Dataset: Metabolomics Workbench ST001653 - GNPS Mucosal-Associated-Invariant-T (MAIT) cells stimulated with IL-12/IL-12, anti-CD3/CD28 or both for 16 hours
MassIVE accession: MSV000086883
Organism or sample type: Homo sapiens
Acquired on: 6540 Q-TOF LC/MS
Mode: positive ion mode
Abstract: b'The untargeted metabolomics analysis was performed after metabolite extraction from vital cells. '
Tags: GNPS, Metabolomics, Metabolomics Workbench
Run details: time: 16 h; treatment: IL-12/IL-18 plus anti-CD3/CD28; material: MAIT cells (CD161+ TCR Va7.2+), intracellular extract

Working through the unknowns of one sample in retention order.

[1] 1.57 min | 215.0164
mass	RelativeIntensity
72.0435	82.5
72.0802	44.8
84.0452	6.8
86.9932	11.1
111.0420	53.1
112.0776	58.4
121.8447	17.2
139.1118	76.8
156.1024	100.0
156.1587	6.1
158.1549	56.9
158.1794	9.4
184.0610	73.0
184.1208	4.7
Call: Not annotated.

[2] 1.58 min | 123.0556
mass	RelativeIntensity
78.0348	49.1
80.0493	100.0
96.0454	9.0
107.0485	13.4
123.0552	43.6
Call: C6H6N2O, seen as [M+H]+; assigned to Nicotinamide, NC(=O)c1cccnc1. Likely class: Pyridines and derivatives. A better scan would help confirm this.
Candidates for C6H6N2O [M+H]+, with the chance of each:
  Nicotinamide, NC(=O)c1cccnc1, p=0.93
  none of these, p=0.07

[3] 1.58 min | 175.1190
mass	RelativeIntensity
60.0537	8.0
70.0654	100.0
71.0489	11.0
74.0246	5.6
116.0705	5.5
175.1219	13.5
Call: Peaks explained: 71.0489 C4H7O+, 70.0654 C4H8N+. Likely Arginine, NC(N)=NCCCC(N)C(=O)O (C6H14N4O2, [M+H]+). Likely class: Carboxylic acids and derivatives.
Candidates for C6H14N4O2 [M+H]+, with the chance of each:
  Arginine, NC(N)=NCCCC(N)C(=O)O, p=0.73
  none of these, p=0.27

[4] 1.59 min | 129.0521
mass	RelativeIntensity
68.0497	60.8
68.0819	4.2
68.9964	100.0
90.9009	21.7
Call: Ion formula probably C4H10NaO3+.

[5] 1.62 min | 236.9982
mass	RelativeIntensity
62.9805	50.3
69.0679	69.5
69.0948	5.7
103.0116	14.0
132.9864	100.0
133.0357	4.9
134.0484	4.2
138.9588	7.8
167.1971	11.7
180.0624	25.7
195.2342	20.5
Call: Likely inorganic or metal-containing ion. A better scan would help confirm this.

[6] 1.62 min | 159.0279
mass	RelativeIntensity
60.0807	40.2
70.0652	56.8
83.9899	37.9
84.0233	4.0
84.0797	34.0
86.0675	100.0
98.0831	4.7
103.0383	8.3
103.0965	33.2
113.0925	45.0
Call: Low-mass fragments fit 103.0383 C4H7O3+.

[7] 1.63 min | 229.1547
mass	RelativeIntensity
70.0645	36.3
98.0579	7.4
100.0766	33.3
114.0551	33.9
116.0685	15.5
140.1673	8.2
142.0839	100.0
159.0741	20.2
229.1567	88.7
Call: Low-mass fragments fit 114.0551 C5H8NO2+, 70.0645 C4H8N+. Often a marker: 70.0645 (proline immonium); isomers are possible.

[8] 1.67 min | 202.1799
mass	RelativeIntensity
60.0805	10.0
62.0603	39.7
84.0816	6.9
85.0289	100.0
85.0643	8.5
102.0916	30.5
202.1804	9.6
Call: Fragment formulas: 102.0916 C5H12NO+, 85.0643 C5H9O+, 85.0289 C4H5O2+, 84.0816 C5H10N+, 62.0603 C2H8NO+, 60.0805 C3H10N+. [M+H]+ of C11H23NO2; a weak lead is 4-Hydroxy-1-(2-hydroxyethyl)-2,2,6,6-tetramethylpiperidine, CC1(C)CC(O)CC(C)(C)N1CCO or something close to it.
Candidates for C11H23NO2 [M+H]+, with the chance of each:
  4-Hydroxy-1-(2-hydroxyethyl)-2,2,6,6-tetramethylpiperidine, CC1(C)CC(O)CC(C)(C)N1CCO, p=0.37
  1-(2-hydroxyethyl)-2,2,5,5-tetramethylpiperidin-4-ol, CC1(C)CN(CCO)C(C)(C)CC1O, p=0.09
  1-hydroxy-2,2,6-trimethyl-6-propylpiperidin-4-ol, CCCC1(C)CC(O)CC(C)(C)N1O, p=0.04
  1-(2-hydroxyethyl)-2,2,5,6-tetramethylpiperidin-4-ol, CC1C(O)CC(C)(C)N(CCO)C1C, p=0.03
  1-(2-hydroxyethyl)-2,2,6,6-tetramethylpiperidin-3-ol, CC1(C)CCC(O)C(C)(C)N1CCO, p=0.03
  none of these, p=0.44

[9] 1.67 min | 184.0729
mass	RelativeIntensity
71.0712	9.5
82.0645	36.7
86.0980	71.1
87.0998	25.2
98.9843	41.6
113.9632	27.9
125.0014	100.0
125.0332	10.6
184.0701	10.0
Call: The ion is C5H15NO4P+. A better scan would help confirm this. Some main peaks are unassigned, so the spectrum may be mixed.

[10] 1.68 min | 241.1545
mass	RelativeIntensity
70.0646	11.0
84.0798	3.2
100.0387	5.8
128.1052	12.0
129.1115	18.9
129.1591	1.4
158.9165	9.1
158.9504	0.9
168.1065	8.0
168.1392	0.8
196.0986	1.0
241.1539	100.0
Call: Ion formula probably C12H21N2O3+.

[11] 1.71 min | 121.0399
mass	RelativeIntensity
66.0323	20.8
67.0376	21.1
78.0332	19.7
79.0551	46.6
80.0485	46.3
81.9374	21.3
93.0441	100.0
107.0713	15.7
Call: The ion is C6H5N2O+. A better scan would help confirm this. Some main peaks are unassigned, so the spectrum may be mixed.

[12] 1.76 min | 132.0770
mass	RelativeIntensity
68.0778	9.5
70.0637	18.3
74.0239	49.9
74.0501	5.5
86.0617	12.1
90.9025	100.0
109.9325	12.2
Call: Ion formula probably C4H10N3O2+. Some main peaks are unassigned, so the spectrum may be mixed.

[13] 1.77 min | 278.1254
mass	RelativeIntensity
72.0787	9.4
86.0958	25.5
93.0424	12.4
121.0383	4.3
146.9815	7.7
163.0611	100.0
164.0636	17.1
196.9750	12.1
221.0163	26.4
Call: Peaks explained: 163.0611 C7H7N4O+, 86.0958 C5H12N+. Likely Queuine, Nc1nc2[nH]cc(CNC3C=CC(O)C3O)c2c(=O)[nH]1 (C12H15N5O3, [M+H]+). Likely class: Pyrrolopyrimidines.
Candidates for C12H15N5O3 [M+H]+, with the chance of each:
  Queuine, Nc1nc2[nH]cc(CNC3C=CC(O)C3O)c2c(=O)[nH]1, p=0.84
  NC1=NC2=NC=C(CNC3C=CC(O)C3O)C2C(=O)N1, p=0.03
  none of these, p=0.13

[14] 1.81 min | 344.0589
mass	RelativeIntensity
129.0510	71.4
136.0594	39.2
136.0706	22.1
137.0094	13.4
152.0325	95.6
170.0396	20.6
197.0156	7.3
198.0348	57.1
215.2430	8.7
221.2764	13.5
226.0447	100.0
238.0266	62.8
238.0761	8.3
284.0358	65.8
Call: Ion formula probably C11H15NNaO10+. A better scan would help confirm this.

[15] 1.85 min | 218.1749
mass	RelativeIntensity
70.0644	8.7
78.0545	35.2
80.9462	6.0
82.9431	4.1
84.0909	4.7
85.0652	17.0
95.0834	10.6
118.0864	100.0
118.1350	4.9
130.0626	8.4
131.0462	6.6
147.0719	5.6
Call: C11H24NO3+; most likely C11H23NO3 as [M+H]+. No structure assigned. A better scan would help confirm this.

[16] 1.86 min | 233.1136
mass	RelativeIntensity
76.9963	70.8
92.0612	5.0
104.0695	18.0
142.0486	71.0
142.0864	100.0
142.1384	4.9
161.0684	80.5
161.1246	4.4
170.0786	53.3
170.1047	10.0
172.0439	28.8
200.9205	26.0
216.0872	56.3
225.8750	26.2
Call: The ion is C9H17N2O5+. A better scan would help confirm this.

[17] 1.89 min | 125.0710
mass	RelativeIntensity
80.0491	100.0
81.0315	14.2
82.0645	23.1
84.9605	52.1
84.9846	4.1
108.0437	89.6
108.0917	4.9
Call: Peaks explained: 108.0437 C6H6NO+, 82.0645 C5H8N+, 80.0491 C5H6N+. C6H9N2O+; most likely C6H8N2O as [M+H]+. No structure assigned.

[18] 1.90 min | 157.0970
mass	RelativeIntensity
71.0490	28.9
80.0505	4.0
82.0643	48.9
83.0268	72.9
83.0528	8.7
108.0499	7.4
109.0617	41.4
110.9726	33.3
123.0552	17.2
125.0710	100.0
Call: Peaks explained: 125.0710 C6H9N2O+, 82.0643 C5H8N+, 71.0490 C4H7O+. C7H13N2O2+; most likely C7H12N2O2 as [M+H]+. No structure assigned.

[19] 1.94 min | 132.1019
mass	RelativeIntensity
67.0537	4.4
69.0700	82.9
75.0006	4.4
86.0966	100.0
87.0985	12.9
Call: Likely Isoleucine, CCC(C)C(N)C(=O)O or a close isomer (C6H13NO2, [M+H]+). Likely class: Carboxylic acids and derivatives.
Candidates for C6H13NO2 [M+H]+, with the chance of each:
  Isoleucine, CCC(C)C(N)C(=O)O, p=0.81
  none of these, p=0.19

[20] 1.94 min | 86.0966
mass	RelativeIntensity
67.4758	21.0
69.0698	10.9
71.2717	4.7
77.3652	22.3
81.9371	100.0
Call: The ion is C5H12N+. A better scan would help confirm this. Some main peaks are unassigned, so the spectrum may be mixed.

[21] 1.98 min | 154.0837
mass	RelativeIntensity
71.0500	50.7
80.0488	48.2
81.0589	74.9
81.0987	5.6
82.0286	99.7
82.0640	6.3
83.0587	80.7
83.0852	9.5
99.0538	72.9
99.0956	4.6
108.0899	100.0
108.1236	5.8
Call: Ion formula probably C6H13NNaO2+. A better scan would help confirm this.

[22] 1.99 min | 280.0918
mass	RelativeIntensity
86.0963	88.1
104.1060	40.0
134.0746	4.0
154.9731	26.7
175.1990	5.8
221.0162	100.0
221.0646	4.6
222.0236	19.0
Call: The ion is C8H20NNaO6P+. Likely class: Glycerophospholipids. A better scan would help confirm this.

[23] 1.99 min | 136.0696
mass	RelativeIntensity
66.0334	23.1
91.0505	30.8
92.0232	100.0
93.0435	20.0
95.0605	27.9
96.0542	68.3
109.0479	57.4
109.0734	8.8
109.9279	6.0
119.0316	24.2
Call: No annotation.

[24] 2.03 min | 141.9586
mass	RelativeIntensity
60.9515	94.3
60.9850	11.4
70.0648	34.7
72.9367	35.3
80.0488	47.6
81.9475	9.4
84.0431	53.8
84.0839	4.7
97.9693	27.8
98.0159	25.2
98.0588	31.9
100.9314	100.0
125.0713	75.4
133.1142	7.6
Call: Likely inorganic or metal-containing ion. A better scan would help confirm this.

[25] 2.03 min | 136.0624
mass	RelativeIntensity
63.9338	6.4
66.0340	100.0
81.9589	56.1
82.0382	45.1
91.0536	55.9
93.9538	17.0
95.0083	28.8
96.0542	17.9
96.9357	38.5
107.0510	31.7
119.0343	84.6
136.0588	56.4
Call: Low-mass fragments fit 91.0536 C7H7+, 66.0340 C4H4N+. Often a marker: 91.0536 (benzyl or tropylium); isomers are possible.

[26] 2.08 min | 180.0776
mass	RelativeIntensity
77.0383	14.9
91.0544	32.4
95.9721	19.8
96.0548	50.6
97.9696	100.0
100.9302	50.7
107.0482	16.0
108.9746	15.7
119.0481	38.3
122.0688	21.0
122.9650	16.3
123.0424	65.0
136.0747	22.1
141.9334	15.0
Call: Ion formula probably C8H10N3O2+. A better scan would help confirm this.

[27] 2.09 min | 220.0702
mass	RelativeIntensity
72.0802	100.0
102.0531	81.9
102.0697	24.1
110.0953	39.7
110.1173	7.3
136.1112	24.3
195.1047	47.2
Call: Low-mass fragments fit 72.0802 C4H10N+.

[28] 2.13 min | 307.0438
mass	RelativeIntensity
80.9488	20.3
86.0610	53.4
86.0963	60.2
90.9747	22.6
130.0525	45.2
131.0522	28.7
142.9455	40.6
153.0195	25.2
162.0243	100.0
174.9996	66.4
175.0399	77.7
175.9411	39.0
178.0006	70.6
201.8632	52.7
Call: Mass differences fit C5H7NO3 to 178.0006. Low-mass fragments fit 86.0963 C5H12N+. Often a marker: 86.0963 (leucine or isoleucine immonium); isomers are possible.

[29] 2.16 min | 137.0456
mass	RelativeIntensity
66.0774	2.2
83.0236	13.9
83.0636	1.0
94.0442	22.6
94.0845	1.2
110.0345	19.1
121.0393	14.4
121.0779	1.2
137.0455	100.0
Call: Peaks explained: 110.0345 C4H4N3O+, 83.0236 C3H3N2O+. The ion is C5H5N4O+.
